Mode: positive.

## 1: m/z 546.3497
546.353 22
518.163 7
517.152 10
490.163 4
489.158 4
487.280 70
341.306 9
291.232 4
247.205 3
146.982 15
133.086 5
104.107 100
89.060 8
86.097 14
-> Ion formula probably C24H52NO12+. The call may need more than this one scan. It comes off at 331 s.
Fragment ions: 546.353 C24H52NO12+ (precursor); 341.306 C21H41O3+; 291.232 C19H31O2+; 133.086 C6H13O3+; 89.060 C4H9O2+

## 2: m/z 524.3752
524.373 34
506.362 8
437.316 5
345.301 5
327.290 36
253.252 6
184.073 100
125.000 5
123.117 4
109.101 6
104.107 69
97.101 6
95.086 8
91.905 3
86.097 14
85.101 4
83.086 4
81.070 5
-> Candidate ion formulas, none certain: C33H50NO4+ (score 0.84, explains 87%). Assuming C33H50NO4+: fragment formulas: 506.362 C33H48NO3+, 345.301 C20H41O4+, 327.290 C20H39O3+, 253.252 C17H33O+, 109.101 C8H13+, 104.107 C5H14NO+, 97.101 C7H13+, 95.086 C7H11+, 86.097 C5H12N+, 81.070 C6H9+. It comes off at 333 s.

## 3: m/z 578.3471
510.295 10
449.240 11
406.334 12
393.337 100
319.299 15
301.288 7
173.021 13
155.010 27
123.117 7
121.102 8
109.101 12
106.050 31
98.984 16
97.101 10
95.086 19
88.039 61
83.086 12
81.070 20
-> Tentatively the lipid LPS 22:2 (C28H52NO9P, [M+H]+). It comes off at 338 s.
Fragment ions: 393.337 C25H45O3+; 319.299 C22H39O+; 301.288 C22H37+; 173.021 C3H10O6P+; 155.010 C3H8O5P+; 123.117 C9H15+; 121.102 C9H13+; 109.101 C8H13+; 106.050 C3H8NO3+; 98.984 H4O4P+; 97.101 C7H13+; 95.086 C7H11+; 88.039 C3H6NO2+; 83.086 C6H11+; 81.070 C6H9+

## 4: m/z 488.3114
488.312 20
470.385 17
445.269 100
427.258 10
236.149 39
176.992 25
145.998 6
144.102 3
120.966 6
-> Tentatively the lipid LPE O-18:1 (C23H48NO6P, [M+Na]+). It comes off at 339 s.
Fragment ions: 488.312 C23H48NNaO6P+ (precursor); 445.269 C21H43NaO6P+; 427.258 C21H41NaO5P+; 176.992 C3H7NaO5P+; 145.998 C2H6NNaO3P+

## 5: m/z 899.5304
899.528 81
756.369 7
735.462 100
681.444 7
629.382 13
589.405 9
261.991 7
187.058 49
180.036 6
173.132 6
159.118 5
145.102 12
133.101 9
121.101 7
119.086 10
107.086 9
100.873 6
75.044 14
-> Low-mass fragments fit 173.132 C13H17+, 145.102 C11H13+, 133.101 C10H13+, 121.101 C9H13+, 119.086 C9H11+, 107.086 C8H11+, 75.044 C3H7O2+. It comes off at 342 s.

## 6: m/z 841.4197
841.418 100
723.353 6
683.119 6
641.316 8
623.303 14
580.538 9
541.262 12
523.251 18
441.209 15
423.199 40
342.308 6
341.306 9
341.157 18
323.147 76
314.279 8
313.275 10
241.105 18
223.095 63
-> Ion formula probably C40H66NaO17+. It comes off at 343 s.
Fragment ions: 841.418 C40H66NaO17+ (precursor); 623.303 C30H48NaO12+; 541.262 C25H42NaO11+; 523.251 C25H40NaO10+; 441.209 C20H34NaO9+; 423.199 C20H32NaO8+; 341.306 C21H41O3+; 341.157 C15H26NaO7+; 323.147 C15H24NaO6+; 313.275 C19H37O3+; 241.105 C10H18NaO5+; 223.095 C10H16NaO4+

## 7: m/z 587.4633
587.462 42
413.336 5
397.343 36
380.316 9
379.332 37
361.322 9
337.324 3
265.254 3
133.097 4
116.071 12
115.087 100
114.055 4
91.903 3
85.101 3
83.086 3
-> Candidate ion formulas, none certain: C32H63N2O7+ (score 0.80, explains 78%). Assuming C32H63N2O7+: peaks explained: 413.336 C23H45N2O4+, 397.343 C23H45N2O3+, 380.316 C23H42NO3+, 379.332 C23H43N2O2+, 133.097 C5H13N2O2+, 116.071 C5H10NO2+, 115.087 C5H11N2O+. It comes off at 354 s.

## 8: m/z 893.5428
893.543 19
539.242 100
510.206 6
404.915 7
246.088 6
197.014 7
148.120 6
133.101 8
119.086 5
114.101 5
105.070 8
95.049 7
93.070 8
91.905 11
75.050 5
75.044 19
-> Low-mass fragments fit 133.101 C10H13+, 119.086 C9H11+, 105.070 C8H9+, 95.049 C6H7O+, 93.070 C7H9+, 75.044 C3H7O2+. It comes off at 375 s.

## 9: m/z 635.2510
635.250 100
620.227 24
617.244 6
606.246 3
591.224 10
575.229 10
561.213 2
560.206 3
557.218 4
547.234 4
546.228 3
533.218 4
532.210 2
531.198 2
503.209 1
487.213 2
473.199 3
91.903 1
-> Neutral losses: C2H4O2 to 575.229, C6H10O5 to 473.199. Candidate ion formulas, none certain: C36H35N4O7+ (score 0.10, explains 81%). It comes off at 379 s.

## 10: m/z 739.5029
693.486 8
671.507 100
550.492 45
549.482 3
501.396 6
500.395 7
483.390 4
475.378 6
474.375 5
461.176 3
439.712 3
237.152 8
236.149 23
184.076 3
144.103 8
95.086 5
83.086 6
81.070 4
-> Low-mass fragments fit 144.103 C7H14NO2+, 83.086 C6H11+. It comes off at 397 s.

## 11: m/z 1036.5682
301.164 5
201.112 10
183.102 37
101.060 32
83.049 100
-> Ion formula probably C50H86NO21+. It comes off at 401 s.
Fragment ions: 301.164 C15H25O6+; 201.112 C10H17O4+; 183.102 C10H15O3+; 101.060 C5H9O2+; 83.049 C5H7O+

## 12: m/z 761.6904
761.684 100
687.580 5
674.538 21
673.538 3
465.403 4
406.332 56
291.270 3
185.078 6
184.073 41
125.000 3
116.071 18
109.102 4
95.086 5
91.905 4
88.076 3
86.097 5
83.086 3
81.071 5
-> Low-mass fragments fit 116.071 C5H10NO2+, 109.102 C8H13+, 95.086 C7H11+, 88.076 C4H10NO+, 86.097 C5H12N+, 83.086 C6H11+, 81.071 C6H9+. It comes off at 409 s.

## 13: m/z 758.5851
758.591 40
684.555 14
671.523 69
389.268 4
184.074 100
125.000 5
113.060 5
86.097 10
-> Low-mass fragments fit 113.060 C6H9O2+, 86.097 C5H12N+. Candidate ion formulas, none certain: C39H81N3NaO9+ (score 0.21, explains 96%). It comes off at 418 s.

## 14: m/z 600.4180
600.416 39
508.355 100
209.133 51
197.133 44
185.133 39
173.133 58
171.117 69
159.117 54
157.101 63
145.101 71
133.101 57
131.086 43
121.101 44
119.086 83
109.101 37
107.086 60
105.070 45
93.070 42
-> Low-mass fragments fit 173.133 C13H17+, 171.117 C13H15+, 159.117 C12H15+, 157.101 C12H13+, 145.101 C11H13+, 133.101 C10H13+, 131.086 C10H11+, 121.101 C9H13+, 119.086 C9H11+, 109.101 C8H13+, 107.086 C8H11+, 105.070 C8H9+, 93.070 C7H9+. Candidate ion formulas, none certain: C36H59NO4P+ (score 0.26, explains 100%). It comes off at 421 s.

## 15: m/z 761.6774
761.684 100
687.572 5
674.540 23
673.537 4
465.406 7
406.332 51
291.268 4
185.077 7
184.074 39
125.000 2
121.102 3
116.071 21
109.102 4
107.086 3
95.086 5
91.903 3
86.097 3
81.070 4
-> Low-mass fragments fit 121.102 C9H13+, 116.071 C5H10NO2+, 109.102 C8H13+, 107.086 C8H11+, 95.086 C7H11+, 86.097 C5H12N+, 81.070 C6H9+. It comes off at 425 s.

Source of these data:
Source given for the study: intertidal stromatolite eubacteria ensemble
MS platform: Q Exactive
Preparation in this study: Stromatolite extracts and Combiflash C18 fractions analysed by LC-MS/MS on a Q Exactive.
Setting: intertidal pool
Material: stromatolite
Flag: 7
Study: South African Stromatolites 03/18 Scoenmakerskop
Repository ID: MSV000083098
